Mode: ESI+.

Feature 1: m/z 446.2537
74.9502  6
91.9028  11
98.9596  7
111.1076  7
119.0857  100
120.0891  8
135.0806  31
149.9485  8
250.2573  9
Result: Tentatively Cc1ccc(C2OC(C(O)CO)C3OC(c4ccc(C)c(C)c4)OC(C)C3O2)cc1C (C25H32O6, [M+NH4]+). Retention time: 334 s.
Structure candidates for C25H32O6 [M+NH4]+, most likely first: Cc1ccc(C2OC(C(O)CO)C3OC(c4ccc(C)c(C)c4)OC(C)C3O2)cc1C 53% | not listed 47%

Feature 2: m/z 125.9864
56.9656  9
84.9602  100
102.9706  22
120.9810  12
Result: Likely calcium adduct ion: CaC3H4NO2+. Retention time: 335 s.

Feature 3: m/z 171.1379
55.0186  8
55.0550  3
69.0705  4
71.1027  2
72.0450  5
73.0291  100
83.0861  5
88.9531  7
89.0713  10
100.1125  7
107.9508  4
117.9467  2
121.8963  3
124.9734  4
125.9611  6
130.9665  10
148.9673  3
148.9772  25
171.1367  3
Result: Probably FA 10:1, C10H18O2, as [M+H]+. Retention time: 342 s.

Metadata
Organism: Rattus norvegicus
Instrument: Q Exactive
Run details: latitude and longitude as deposited: 42.06 N, 87.67 W; extract: methanol-water methanol-water (4:1); strain: Sprague Dawley; sleep: ad libitum; method: C18 reverse phase, positive mode, Q Exactive; treatment: prebiotic diet (GOS and polydextrose); time: time point 4; material: blood plasma
Dataset: ONR Primary - Stool and Plasma
